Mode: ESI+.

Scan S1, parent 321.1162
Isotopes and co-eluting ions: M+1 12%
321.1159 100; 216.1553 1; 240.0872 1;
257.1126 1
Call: Composition C11H22NaO9+; not identified further. Another ion of the same compound would help confirm this. tR 7.7 min. Collision energy 30.

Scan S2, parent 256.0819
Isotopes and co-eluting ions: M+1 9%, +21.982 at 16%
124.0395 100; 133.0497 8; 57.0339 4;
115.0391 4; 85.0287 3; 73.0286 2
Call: [M]+ of C11H14NO6, probably ribosylnicotinic acid, O=C([O-])c1ccc[n+](C2OC(CO)C(O)C2O)c1. Likely class: Organooxygen compounds. Confidence 0.83. tR 7.7 min. Collision energy 30.
Ranked candidates for C11H13NO6 [M]+: ribosylnicotinic acid, O=C([O-])c1ccc[n+](C2OC(CO)C(O)C2O)c1, p=0.83; none of these, p=0.17
Assigned peaks: 57.0339 = C3H5O+; 124.0395 = C6H6NO2+; 133.0497 = C5H9O4+

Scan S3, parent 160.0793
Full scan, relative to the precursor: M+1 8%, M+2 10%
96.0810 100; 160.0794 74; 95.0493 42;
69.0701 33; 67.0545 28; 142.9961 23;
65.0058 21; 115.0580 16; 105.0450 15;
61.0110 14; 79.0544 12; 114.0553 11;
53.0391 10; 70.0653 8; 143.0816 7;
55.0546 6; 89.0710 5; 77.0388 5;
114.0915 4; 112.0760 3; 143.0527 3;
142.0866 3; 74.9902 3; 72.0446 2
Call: [M+H]+ of C7H13NOS; best candidate, uncertain: 6-methylsulfinylhexanenitrile, C[S+]([O-])CCCCCC#N. Confidence 0.51. tR 7.7 min. Collision energy 30.
Ranked candidates for C7H13NOS [M+H]+: 6-methylsulfinylhexanenitrile, C[S+]([O-])CCCCCC#N, p=0.51; 6-(methylthio)hexanenitrile oxide, CSCCCCCC#[N+][O-], p=0.07; none of these, p=0.42
Assigned peaks: 53.0391 = C4H5+; 55.0546 = C4H7+; 61.0110 = C2H5S+ (loss of C5H9NO); 65.0058 = CH5OS+ (loss of C6H9N); 67.0545 = C5H7+ (loss of C2H7NOS); 69.0701 = C5H9+ (loss of C2H5NOS); 70.0653 = C4H8N+ (loss of C3H6OS); 77.0388 = C6H5+ (loss of CH9NOS); 79.0544 = C6H7+ (loss of CH7NOS); 95.0493 = C6H7O+ (loss of CH7NS); 96.0810 = C6H10N+ (loss of CH4OS); 114.0915 = C6H12NO+ (loss of CH2S); 115.0580 = C6H11S+ (loss of CH3NO); 160.0794 = C7H14NOS+ precursor

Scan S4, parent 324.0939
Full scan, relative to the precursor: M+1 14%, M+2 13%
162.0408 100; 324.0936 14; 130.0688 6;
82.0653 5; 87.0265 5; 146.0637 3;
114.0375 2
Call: Best ion formula, uncertain: C12H22NO5S2+. Confidence 0.84. tR 7.7 min. Collision energy 30.
Assigned peaks: 82.0653 = C5H8N+; 87.0265 = C4H7S+; 130.0688 = C6H12NS+; 162.0408 = C6H12NS2+; 324.0936 = C12H22NO5S2+ precursor

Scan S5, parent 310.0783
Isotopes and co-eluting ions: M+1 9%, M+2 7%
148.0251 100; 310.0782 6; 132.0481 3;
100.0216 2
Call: Best ion formula, uncertain: C11H20NO5S2+. Confidence 0.51. tR 7.7 min. Collision energy 30.
Ranked candidates for C11H19NO5S2 [M+H]+: CSC=CCC(=N)SC1OC(CO)C(O)C(O)C1O (in silico), p=0.12; none of these, p=0.88
Assigned peaks: 148.0251 = C5H10NS2+; 310.0782 = C11H20NO5S2+ precursor

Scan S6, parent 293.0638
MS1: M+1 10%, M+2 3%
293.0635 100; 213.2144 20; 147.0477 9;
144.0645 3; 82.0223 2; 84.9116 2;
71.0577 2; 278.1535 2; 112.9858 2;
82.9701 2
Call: Best ion formula, uncertain: C9H18KO8+. Another ion of the same compound would help confirm this. tR 7.7 min. Collision energy 30.

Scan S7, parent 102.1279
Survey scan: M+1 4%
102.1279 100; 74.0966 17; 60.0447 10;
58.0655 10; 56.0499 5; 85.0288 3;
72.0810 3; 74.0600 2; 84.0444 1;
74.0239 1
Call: [M+H]+ of C6H15N; best candidate, uncertain: Triethylamine, CCN(CC)CC. Confidence 0.69. tR 7.7 min. Collision energy 30.
Ranked candidates for C6H15N [M+H]+: Triethylamine, CCN(CC)CC, p=0.69; hexylamine, CCCCCCN, p=0.05; none of these, p=0.26
Assigned peaks: 58.0655 = C3H8N+ (loss of C3H8); 72.0810 = C4H10N+ (loss of C2H6); 74.0966 = C4H12N+ (loss of C2H4); 102.1279 = C6H16N+ precursor

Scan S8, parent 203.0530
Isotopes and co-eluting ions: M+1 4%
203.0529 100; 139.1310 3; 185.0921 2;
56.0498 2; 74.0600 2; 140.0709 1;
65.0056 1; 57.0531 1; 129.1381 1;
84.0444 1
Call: Best ion formula, uncertain: C6H12NaO6+. This scan alone may not settle the call. tR 7.7 min. Collision energy 30.

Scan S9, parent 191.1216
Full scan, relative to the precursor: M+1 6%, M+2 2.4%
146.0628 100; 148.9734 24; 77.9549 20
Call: Best ion formula, uncertain: C8H19N2OS+. Confidence 0.62. tR 7.7 min. Collision energy 30.
Ranked candidates for C8H18N2OS [M+H]+: prothiocarb, CCSC(=O)NCCCN(C)C, p=0.28; none of these, p=0.72
Assigned peaks: 146.0628 = C6H12NOS+ (loss of C2H7N)

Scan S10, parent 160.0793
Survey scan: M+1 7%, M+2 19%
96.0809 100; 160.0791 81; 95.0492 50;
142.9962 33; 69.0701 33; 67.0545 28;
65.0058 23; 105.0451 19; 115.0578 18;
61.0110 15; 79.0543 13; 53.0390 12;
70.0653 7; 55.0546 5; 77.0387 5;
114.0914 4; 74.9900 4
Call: [M+H]+ of C7H13NOS; best candidate, uncertain: 6-methylsulfinylhexanenitrile, C[S+]([O-])CCCCCC#N. Confidence 0.52. tR 7.8 min. Collision energy 30.
Ranked candidates for C7H13NOS [M+H]+: 6-methylsulfinylhexanenitrile, C[S+]([O-])CCCCCC#N, p=0.52; 6-(methylthio)hexanenitrile oxide, CSCCCCCC#[N+][O-], p=0.07; none of these, p=0.41
Assigned peaks: 53.0390 = C4H5+; 55.0546 = C4H7+; 61.0110 = C2H5S+ (loss of C5H9NO); 65.0058 = CH5OS+ (loss of C6H9N); 67.0545 = C5H7+ (loss of C2H7NOS); 69.0701 = C5H9+ (loss of C2H5NOS); 70.0653 = C4H8N+ (loss of C3H6OS); 77.0387 = C6H5+ (loss of CH9NOS); 79.0543 = C6H7+ (loss of CH7NOS); 95.0492 = C6H7O+ (loss of CH7NS); 96.0809 = C6H10N+ (loss of CH4OS); 115.0578 = C6H11S+ (loss of CH3NO); 160.0791 = C7H14NOS+ precursor

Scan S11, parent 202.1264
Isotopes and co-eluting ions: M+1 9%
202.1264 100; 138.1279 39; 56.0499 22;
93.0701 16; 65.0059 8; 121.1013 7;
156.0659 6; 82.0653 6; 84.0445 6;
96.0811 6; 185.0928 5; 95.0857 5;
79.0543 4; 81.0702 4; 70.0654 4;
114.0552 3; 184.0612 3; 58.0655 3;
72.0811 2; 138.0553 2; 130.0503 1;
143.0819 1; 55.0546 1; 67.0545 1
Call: [M+H]+ of C10H19NOS, probably 9-methanesulfinylnonanenitrile, C[S+]([O-])CCCCCCCCC#N. Confidence 0.75. tR 7.8 min. Collision energy 30.
Ranked candidates for C10H19NOS [M+H]+: 9-methanesulfinylnonanenitrile, C[S+]([O-])CCCCCCCCC#N, p=0.75; none of these, p=0.25
Assigned peaks: 56.0499 = C3H6N+; 58.0655 = C3H8N+; 65.0059 = CH5OS+; 70.0654 = C4H8N+; 72.0811 = C4H10N+; 79.0543 = C6H7+; 81.0702 = C6H9+; 82.0653 = C5H8N+; 84.0445 = C4H6NO+; 93.0701 = C7H9+; 95.0857 = C7H11+; 96.0811 = C6H10N+; 121.1013 = C9H13+ (loss of CH7NOS); 138.1279 = C9H16N+ (loss of CH4OS); 202.1264 = C10H20NOS+ precursor

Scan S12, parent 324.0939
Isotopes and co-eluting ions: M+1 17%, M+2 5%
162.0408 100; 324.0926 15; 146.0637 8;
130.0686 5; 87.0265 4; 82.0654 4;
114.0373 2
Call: Best ion formula, uncertain: C12H22NO5S2+. Confidence 0.84. tR 7.8 min. Collision energy 30.
Assigned peaks: 87.0265 = C4H7S+; 130.0686 = C6H12NS+; 146.0637 = C6H12NOS+; 162.0408 = C6H12NS2+; 324.0926 = C12H22NO5S2+ precursor

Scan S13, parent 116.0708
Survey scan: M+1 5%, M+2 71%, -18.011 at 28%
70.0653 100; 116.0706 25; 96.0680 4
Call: C5H10NO2+; most likely C5H9NO2 as [M+H]+. No structure assigned. Confidence 0.78. tR 7.8 min. Collision energy 30.
Ranked candidates for C5H9NO2 [M+H]+: Proline, O=C(O)C1CCCN1, p=0.36; none of these, p=0.64
Assigned peaks: 70.0653 = C4H8N+ (loss of CH2O2); 116.0706 = C5H10NO2+ precursor

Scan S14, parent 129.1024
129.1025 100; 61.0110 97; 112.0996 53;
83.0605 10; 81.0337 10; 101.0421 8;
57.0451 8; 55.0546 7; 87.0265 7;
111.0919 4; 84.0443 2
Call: C6H13N2O+; most likely C6H12N2O as [M+H]+. No structure assigned. The spectrum may be mixed. tR 7.8 min. Collision energy 30.

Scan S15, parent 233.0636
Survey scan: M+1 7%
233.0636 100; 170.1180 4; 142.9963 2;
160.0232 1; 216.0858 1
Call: Composition C7H14NaO7+; not identified further. This scan alone may not settle the call. tR 7.8 min. Collision energy 30.

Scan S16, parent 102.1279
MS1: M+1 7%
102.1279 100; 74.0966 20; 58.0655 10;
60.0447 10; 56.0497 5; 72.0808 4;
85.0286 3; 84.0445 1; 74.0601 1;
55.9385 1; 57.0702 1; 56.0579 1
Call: [M+H]+ of C6H15N; best candidate, uncertain: Triethylamine, CCN(CC)CC. Confidence 0.69. tR 7.8 min. Collision energy 30.
Ranked candidates for C6H15N [M+H]+: Triethylamine, CCN(CC)CC, p=0.69; hexylamine, CCCCCCN, p=0.05; none of these, p=0.26
Assigned peaks: 58.0655 = C3H8N+ (loss of C3H8); 72.0808 = C4H10N+ (loss of C2H6); 74.0966 = C4H12N+ (loss of C2H4); 102.1279 = C6H16N+ precursor

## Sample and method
Organism: Arabidopsis thaliana
MS platform: Thermo Q Exactive HF hybrid Orbitrap
Material: plant tissue
Method: HILIC amide, positive mode
Project: Arabidopsis Nit1 knockout metabolomics
